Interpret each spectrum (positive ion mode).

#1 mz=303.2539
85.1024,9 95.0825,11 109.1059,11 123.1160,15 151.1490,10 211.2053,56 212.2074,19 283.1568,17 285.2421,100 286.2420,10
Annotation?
Probably MG 14:0, C17H34O4, as [M+H]+. A better scan would help confirm this. Retention 6.5 min.
Annotated peaks: 85.1024: C6H13+ | 123.1160: C9H15+ | 151.1490: C11H19+ | 211.2053: C14H27O+ (C3H8O3 lost) | 285.2421: C17H33O3+ (H2O lost)

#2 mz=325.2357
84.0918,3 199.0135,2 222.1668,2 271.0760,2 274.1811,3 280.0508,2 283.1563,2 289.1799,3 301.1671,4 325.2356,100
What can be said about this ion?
Ion formula probably C17H34NaO4+. Another ion of the same compound would help confirm this. Retention 6.5 min.

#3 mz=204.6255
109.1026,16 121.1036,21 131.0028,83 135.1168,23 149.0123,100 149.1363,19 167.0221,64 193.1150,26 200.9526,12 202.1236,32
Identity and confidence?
Formula: undetermined. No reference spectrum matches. Retention 6.7 min.

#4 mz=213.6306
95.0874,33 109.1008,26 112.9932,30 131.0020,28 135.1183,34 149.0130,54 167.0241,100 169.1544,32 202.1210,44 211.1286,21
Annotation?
Formula: undetermined. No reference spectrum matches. Retention 6.7 min.

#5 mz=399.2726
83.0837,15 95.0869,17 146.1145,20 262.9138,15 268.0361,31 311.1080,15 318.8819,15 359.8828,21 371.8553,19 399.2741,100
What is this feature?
Formula: undetermined. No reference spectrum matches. Retention 6.7 min.

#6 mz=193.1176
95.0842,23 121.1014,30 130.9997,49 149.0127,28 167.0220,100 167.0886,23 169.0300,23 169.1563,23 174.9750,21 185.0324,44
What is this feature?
Formula: undetermined. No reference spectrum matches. Retention 6.7 min.

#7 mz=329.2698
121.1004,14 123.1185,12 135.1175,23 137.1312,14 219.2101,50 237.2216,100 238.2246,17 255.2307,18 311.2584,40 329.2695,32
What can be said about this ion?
Probably MG 16:1, C19H36O4, as [M+H]+. Retention 6.8 min.
Annotated peaks: 121.1004: C9H13+ | 123.1185: C9H15+ | 135.1175: C10H15+ | 137.1312: C10H17+ | 219.2101: C16H27+ | 237.2216: C16H29O+ (C3H8O3 lost) | 255.2307: C16H31O2+ (C3H6O2 lost) | 311.2584: C19H35O3+ (H2O lost) | 329.2695: C19H37O4+ precursor

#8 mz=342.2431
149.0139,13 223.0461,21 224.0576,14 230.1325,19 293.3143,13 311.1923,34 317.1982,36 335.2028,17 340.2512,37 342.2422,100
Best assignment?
Formula: undetermined. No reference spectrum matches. Retention 6.8 min.

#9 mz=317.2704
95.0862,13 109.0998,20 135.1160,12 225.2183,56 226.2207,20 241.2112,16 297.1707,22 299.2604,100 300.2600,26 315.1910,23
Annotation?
Composition C18H37O4+; not identified further. A better scan would help confirm this. Retention 6.9 min.

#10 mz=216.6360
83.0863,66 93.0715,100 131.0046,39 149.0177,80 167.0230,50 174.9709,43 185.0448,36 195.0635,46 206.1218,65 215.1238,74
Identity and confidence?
Formula: undetermined. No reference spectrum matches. Retention 6.9 min.

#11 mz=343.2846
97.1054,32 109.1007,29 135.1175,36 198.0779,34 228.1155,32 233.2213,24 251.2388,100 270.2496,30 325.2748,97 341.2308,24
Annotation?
Probably MG 17:1, C20H38O4, as [M+H]+. Retention 7.0 min.
Annotated peaks: 109.1007: C8H13+ | 135.1175: C10H15+ | 251.2388: C17H31O+ (C3H8O3 lost) | 325.2748: C20H37O3+ (H2O lost)

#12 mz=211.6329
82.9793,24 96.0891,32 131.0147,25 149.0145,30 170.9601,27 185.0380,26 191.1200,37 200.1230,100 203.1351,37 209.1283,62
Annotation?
Formula: undetermined. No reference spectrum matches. Retention 7.0 min.

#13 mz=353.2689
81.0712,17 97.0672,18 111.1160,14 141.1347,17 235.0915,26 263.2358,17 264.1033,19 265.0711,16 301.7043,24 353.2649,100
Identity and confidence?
Composition C19H38NaO4+; not identified further. Another ion of the same compound would help confirm this. Some main peaks are unassigned, so the spectrum may be mixed. Retention 7.0 min.

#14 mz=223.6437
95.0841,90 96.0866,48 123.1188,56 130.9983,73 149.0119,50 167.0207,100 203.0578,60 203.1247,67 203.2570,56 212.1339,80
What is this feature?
Formula: undetermined. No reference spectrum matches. Retention 7.2 min.

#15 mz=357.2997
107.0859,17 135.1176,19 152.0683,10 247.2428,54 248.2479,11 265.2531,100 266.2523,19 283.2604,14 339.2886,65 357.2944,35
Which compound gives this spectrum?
A weak lead: MG 18:1, C21H40O4, [M+H]+. Retention 7.3 min.
Annotated peaks: 107.0859: C8H11+ | 135.1176: C10H15+ | 247.2428: C18H31+ | 265.2531: C18H33O+ (C3H8O3 lost) | 283.2604: C18H35O2+ (C3H6O2 lost) | 339.2886: C21H39O3+ (H2O lost)

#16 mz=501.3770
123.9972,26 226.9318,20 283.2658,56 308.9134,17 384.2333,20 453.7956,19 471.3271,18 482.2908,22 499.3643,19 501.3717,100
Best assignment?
Ion formula probably C26H54NaO7+. Another ion of the same compound would help confirm this. Some main peaks are unassigned, so the spectrum may be mixed. Retention 7.4 min.

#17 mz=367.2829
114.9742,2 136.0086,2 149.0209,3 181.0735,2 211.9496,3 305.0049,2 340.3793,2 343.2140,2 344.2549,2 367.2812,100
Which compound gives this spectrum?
Ion formula probably C20H40NaO4+. Another ion of the same compound would help confirm this. Retention 7.4 min.

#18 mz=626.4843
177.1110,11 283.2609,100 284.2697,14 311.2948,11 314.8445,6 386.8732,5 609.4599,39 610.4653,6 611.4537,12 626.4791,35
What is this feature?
Tentatively CCCCCCCCCCCCCCCC(=O)OCCOCCOCCOCCOCCOCCOCCOCCO or a related isomer (C32H64O10, [M+NH4]+). A better scan would help confirm this. Retention 7.6 min.
Chance of each structure for C32H64O10 [M+NH4]+: CCCCCCCCCCCCCCCC(=O)OCCOCCOCCOCCOCCOCCOCCOCCO: 65% | other: 35%
Annotated peaks: 177.1110: C8H17O4+ | 283.2609: C18H35O2+ | 311.2948: C20H39O2+ | 609.4599: C32H65O10+ (NH3 lost) | 626.4791: C32H68NO10+ precursor

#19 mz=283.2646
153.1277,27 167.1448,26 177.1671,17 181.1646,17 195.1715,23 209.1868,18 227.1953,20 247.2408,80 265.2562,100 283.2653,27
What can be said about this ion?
Composition C18H35O2+; not identified further. A better scan would help confirm this. Retention 7.7 min.

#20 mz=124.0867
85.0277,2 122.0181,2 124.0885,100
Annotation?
Composition C6H10N3+; not identified further. A better scan would help confirm this. Retention 7.8 min.

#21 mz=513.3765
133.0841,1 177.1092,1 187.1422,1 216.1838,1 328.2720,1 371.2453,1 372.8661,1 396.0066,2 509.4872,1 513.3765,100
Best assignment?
Composition C27H54NaO7+; not identified further. Another ion of the same compound would help confirm this. Retention 7.8 min.

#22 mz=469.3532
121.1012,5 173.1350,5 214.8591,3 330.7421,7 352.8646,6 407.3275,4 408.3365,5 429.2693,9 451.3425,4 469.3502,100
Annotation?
Ion formula probably C31H47O3+. The selected precursor is its M+2 isotope peak. Retention 7.9 min.

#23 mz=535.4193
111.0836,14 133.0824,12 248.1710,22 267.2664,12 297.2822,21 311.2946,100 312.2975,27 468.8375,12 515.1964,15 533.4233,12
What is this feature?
Likely formula C29H58O8 ([M+H]+, ion C29H59O8+). Likely class: Glycerolipids. A better scan would help confirm this. Retention 7.9 min.
Annotated peaks: 267.2664: C18H35O+ | 297.2822: C19H37O2+ | 311.2946: C20H39O2+

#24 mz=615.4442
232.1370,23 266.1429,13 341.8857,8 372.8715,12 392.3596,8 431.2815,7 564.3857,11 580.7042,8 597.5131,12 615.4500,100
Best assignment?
Ion formula probably C32H64NaO9+. Another ion of the same compound would help confirm this. Retention 8.0 min.

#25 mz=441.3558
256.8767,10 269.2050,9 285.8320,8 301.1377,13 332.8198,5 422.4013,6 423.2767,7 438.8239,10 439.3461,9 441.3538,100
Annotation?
Ion formula probably C24H50NaO5+. Another ion of the same compound would help confirm this. Retention 8.0 min.

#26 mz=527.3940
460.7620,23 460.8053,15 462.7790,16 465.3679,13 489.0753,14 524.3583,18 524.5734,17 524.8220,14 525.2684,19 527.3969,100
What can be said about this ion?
Ion formula probably C28H56NaO7+. Another ion of the same compound would help confirm this. Some main peaks are unassigned, so the spectrum may be mixed. Retention 8.1 min.

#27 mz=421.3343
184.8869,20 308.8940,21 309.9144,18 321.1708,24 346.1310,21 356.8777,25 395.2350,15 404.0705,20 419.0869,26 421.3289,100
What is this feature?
Ion formula probably C24H46NaO4+. Another ion of the same compound would help confirm this. Some main peaks are unassigned, so the spectrum may be mixed. Retention 8.3 min.

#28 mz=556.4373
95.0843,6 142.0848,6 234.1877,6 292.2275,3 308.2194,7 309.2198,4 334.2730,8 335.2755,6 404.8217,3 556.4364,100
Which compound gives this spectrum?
Formula: undetermined. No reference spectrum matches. Retention 8.3 min.

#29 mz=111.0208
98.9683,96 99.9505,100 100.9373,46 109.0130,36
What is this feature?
Ion formula probably C3H8ClO2+. Some main peaks are unassigned, so the spectrum may be mixed. Retention 8.3 min.

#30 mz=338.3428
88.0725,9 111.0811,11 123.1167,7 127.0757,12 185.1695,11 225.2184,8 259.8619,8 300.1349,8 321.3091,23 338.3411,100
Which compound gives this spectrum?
Composition C22H44NO+; not identified further. A better scan would help confirm this. Retention 8.4 min.

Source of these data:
Species: Homo sapiens
MS platform: maXis
Preparation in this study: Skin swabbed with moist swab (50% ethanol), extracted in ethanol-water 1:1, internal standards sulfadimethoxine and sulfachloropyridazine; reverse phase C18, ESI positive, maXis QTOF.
Clinical group: healthy
Extract: ethanol-water 1:1
Method: C18 reverse phase, ESI positive, maXis
Material: facial skin swab
Data set: Shiseido skin samples
MassIVE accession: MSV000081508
